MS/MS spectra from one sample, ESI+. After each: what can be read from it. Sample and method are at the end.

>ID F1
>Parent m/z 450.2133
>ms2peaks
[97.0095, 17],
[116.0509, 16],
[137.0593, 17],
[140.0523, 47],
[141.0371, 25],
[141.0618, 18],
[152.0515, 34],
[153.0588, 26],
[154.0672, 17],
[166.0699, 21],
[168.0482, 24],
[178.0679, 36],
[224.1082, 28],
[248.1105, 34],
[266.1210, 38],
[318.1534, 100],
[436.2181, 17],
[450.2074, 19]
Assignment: No formula scored well. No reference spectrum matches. RT = 180 s

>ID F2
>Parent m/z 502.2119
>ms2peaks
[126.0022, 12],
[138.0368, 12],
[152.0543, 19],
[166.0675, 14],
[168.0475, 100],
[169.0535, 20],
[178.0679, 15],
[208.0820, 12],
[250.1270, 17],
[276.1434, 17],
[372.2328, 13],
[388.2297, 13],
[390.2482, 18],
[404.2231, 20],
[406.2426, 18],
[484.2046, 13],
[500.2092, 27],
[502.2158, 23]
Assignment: Candidate ion formulas, none certain: C23H36NO9S+ 0.18. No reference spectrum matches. RT = 181 s

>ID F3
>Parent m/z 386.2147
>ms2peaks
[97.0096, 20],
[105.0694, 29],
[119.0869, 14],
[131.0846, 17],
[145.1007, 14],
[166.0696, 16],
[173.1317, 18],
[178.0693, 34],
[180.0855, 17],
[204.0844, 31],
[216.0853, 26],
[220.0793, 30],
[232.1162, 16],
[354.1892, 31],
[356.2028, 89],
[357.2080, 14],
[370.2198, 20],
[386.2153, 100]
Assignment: Mass differences fit CH2O to 356.2028, CH4O to 354.1892. Fragments with one fitting formula: 145.1007 C11H13+, 105.0694 C8H9+. Candidate ion formulas, none certain: C23H32NO2S+ 0.18. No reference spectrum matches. RT = 182 s

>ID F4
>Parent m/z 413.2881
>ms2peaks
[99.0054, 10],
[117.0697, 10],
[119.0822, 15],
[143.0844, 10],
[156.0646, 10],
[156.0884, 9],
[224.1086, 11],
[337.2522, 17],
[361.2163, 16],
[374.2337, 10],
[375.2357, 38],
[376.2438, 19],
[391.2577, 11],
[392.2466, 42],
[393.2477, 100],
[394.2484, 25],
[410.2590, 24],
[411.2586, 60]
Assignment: Fragments with one fitting formula: 117.0697 C9H9+. No formula scored well. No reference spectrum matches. RT = 182 s

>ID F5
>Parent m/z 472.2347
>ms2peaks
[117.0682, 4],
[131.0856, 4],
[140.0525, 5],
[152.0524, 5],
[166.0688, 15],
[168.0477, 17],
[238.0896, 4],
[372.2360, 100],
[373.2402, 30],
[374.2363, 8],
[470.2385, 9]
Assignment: Candidate ion formulas, none certain: C21H39NNaO7S+ 0.25; C23H38NO7S+ 0.09. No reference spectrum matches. RT = 185 s

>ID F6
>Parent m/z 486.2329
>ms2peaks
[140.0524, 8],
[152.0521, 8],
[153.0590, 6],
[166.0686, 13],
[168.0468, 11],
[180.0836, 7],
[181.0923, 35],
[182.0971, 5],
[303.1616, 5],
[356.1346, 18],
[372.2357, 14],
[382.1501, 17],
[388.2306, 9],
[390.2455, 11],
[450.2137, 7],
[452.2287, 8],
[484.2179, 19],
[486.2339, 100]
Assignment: No formula scored well. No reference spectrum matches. RT = 186 s

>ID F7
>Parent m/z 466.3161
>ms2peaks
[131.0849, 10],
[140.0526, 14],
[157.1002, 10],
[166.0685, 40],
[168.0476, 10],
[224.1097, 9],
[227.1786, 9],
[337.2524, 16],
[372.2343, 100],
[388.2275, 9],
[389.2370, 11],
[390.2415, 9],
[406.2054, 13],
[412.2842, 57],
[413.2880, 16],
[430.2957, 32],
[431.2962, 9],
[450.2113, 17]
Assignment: Composition C26H44NO6+; not identified further. Much of the strong signal is not assigned to this ion. RT = 186 s

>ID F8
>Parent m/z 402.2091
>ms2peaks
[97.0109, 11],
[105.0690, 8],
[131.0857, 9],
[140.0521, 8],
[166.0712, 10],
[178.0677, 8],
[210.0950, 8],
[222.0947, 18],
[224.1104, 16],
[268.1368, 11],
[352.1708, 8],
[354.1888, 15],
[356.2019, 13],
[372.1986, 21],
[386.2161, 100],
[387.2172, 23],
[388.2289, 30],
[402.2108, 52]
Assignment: Mass differences fit CH2O to 372.1986, CH2O2 to 356.2019. Fragments with one fitting formula: 131.0857 C10H11+. No formula scored well. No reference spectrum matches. RT = 187 s

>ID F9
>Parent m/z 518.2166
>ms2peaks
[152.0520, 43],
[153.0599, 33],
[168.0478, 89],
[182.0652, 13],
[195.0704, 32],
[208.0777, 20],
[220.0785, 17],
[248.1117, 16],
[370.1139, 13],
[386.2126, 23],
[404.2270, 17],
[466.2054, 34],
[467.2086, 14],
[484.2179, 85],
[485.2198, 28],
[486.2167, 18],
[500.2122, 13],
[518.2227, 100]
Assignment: No formula scored well. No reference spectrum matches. RT = 187 s

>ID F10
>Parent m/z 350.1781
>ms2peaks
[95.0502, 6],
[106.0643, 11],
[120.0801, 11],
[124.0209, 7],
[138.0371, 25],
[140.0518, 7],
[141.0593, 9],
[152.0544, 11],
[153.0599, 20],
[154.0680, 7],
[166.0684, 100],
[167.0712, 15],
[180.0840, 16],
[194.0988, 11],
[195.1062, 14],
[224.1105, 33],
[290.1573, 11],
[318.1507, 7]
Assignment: Tentative composition C19H28NO3S+. A better scan would help confirm this. Estimated probability 0.68. RT = 187 s.
Fragment ions: 95.0502 C6H7O+; 106.0643 C7H8N+; 120.0801 C8H10N+; 124.0209 C6H6NS+; 138.0371 C7H8NS+; 154.0680 C8H12NS+; 180.0840 C10H14NS+; 194.0988 C11H16NS+; 195.1062 C8H19O3S+; 224.1105 C12H18NOS+; 290.1573 C17H24NOS+; 318.1507 C18H24NO2S+

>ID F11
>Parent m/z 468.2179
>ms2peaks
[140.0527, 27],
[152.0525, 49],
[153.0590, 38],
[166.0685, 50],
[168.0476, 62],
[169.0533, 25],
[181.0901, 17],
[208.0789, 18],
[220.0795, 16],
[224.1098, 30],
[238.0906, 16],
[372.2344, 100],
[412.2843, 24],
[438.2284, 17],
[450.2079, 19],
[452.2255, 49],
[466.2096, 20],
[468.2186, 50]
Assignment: Mass differences fit H2O to 450.2079. No formula scored well. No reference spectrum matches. RT = 188 s

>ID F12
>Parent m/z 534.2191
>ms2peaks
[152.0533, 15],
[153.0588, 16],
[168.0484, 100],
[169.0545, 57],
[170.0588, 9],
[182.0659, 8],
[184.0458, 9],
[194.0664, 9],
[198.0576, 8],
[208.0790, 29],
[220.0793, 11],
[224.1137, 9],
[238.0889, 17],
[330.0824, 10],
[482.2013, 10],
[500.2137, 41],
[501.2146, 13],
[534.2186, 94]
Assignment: No formula scored well. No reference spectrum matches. RT = 193 s

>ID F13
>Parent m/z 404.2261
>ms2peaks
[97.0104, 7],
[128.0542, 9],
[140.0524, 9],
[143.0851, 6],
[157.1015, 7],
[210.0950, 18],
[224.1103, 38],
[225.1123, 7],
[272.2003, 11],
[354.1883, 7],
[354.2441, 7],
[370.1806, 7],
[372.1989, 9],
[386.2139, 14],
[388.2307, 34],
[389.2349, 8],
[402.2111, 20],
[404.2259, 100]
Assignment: Tentative composition C23H34NO3S+. Estimated probability 0.63. RT = 194 s.
Fragment ions: 97.0104 C5H5S+; 143.0851 C11H11+; 157.1015 C12H13+; 210.0950 C11H16NOS+; 224.1103 C12H18NOS+; 272.2003 C18H26NO+; 354.1883 C22H28NOS+; 354.2441 C23H32NO2+; 372.1989 C22H30NO2S+; 386.2139 C23H32NO2S+; 404.2259 C23H34NO3S+ precursor

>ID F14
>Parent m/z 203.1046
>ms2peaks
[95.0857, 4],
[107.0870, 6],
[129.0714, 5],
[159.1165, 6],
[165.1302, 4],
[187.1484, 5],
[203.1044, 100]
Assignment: Composition C11H16NaO2+; not identified further. This ion alone may not settle the call. RT = 194 s

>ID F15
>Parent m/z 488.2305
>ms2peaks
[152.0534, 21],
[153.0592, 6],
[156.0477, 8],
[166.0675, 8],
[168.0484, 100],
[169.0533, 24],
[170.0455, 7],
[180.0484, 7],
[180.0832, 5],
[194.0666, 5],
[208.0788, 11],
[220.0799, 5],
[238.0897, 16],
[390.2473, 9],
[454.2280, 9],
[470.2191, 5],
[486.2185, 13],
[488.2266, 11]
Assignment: Candidate ion formulas, none certain: C23H38NO8S+ 0.50. Under C23H38NO8S+: main product ions: 470.2191 C23H36NO7S+, 390.2473 C19H36NO7+, 238.0897 C12H16NO2S+, 208.0788 C11H14NOS+, 194.0666 C6H12NO6+, 180.0832 C10H14NS+, 180.0484 C9H10NOS+, 170.0455 C7H8NO4+, 156.0477 C7H10NOS+. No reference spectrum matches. RT = 195 s

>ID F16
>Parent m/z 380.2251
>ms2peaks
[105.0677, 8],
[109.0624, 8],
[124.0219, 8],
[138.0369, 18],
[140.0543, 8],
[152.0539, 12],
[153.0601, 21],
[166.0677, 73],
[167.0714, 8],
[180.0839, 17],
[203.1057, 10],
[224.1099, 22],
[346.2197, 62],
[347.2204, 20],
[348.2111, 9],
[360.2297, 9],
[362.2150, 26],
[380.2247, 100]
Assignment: Mass differences fit H2O to 362.2150. No formula scored well. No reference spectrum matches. RT = 197 s

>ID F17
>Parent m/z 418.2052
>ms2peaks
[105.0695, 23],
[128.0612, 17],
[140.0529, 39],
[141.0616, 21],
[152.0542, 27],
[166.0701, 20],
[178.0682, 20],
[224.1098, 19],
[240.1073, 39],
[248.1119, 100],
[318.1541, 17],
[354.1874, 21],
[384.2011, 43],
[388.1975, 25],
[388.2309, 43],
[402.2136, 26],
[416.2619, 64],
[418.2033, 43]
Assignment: Mass differences fit CH2O2 + H2O to 354.1874. Fragments with one fitting formula: 105.0695 C8H9+. No formula scored well. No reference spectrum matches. RT = 200 s

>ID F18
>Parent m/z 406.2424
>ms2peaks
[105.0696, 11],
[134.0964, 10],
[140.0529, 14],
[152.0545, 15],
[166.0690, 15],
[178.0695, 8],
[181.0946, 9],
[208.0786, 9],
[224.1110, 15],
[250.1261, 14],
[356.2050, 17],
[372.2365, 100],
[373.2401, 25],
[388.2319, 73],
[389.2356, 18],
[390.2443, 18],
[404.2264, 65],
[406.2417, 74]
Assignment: Mass differences fit H2O to 388.2319. Fragments with one fitting formula: 134.0964 C9H12N+, 105.0696 C8H9+. Candidate ion formulas, none certain: C23H36NO3S+ 0.45. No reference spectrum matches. RT = 201 s

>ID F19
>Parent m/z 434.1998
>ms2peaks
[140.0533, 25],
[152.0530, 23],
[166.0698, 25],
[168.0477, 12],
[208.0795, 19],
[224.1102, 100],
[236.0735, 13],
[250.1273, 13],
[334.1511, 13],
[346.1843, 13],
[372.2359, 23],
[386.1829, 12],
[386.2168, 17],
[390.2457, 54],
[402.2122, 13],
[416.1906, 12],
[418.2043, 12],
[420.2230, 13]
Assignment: Mass differences fit H2O to 416.1906. No formula scored well. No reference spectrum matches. RT = 203 s

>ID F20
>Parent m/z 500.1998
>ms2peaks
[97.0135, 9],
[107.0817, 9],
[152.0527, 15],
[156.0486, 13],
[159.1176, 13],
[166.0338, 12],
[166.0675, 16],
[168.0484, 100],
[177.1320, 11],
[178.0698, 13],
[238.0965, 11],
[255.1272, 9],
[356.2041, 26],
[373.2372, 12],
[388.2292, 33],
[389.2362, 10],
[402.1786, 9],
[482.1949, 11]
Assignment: Fragments with one fitting formula: 159.1176 C12H15+. No formula scored well. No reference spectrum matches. RT = 205 s

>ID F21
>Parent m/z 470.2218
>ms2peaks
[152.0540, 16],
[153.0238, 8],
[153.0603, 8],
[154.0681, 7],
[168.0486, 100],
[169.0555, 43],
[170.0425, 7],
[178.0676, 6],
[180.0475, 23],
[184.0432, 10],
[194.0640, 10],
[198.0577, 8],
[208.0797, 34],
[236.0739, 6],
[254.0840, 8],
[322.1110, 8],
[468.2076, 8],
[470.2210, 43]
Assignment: Candidate ion formulas, none certain: C23H36NO7S+ 0.43. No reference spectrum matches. RT = 205 s

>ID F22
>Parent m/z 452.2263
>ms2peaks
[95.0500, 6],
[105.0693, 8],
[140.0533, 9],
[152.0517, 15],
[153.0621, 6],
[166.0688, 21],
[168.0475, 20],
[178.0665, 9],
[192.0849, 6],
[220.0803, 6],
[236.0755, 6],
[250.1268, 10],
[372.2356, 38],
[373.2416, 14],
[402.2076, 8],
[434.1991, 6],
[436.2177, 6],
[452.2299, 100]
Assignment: Candidate ion formulas, none certain: C18H39NNaO8S+ 0.72. If right, neutral C18H39NO8S, [M+Na]+. Under C18H39NNaO8S+: fragments: 372.2356 C17H35NNaO6+, 250.1268 C10H20NO6+, 192.0849 C11H14NS+, 105.0693 C8H9+, 95.0500 C6H7O+. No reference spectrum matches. RT = 205 s

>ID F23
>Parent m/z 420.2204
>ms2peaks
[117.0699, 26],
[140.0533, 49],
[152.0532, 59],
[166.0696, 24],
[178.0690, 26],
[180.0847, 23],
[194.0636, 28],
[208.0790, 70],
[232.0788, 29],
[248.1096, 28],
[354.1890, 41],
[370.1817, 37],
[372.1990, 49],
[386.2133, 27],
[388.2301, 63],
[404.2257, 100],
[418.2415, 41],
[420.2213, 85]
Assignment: Candidate ion formulas, none certain: C23H34NO4S+ 0.57. If right, neutral C23H33NO4S, [M+H]+. Under C23H34NO4S+: fragments: 372.1990 C22H30NO2S+, 370.1817 C22H28NO2S+, 354.1890 C22H28NOS+, 248.1096 C14H18NOS+, 232.0788 C13H14NOS+, 208.0790 C11H14NOS+, 194.0636 C10H12NOS+, 180.0847 C10H14NS+, 117.0699 C9H9+. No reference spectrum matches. RT = 212 s

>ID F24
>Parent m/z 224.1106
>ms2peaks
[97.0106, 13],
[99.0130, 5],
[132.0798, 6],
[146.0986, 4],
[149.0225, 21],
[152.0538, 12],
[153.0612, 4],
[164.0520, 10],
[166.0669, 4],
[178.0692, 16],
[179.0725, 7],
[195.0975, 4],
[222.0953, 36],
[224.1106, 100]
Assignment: C12H18NOS+; most likely C12H17NOS as [M+H]+. No structure assigned. RT = 214 s

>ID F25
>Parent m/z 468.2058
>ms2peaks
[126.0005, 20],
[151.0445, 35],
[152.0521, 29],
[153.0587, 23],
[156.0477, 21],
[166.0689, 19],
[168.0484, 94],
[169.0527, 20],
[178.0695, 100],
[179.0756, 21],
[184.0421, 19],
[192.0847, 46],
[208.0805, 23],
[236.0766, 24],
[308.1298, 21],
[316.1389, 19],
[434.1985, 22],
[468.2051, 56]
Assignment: Candidate ion formulas, none certain: C23H34NO7S+ 0.38. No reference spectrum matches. RT = 214 s

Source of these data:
Species: Cyanobacteria
Acquired on: maXis
Title: Cyanobacteria Plate 32 33 34
Tags: cyanobacterial extracts
Accession: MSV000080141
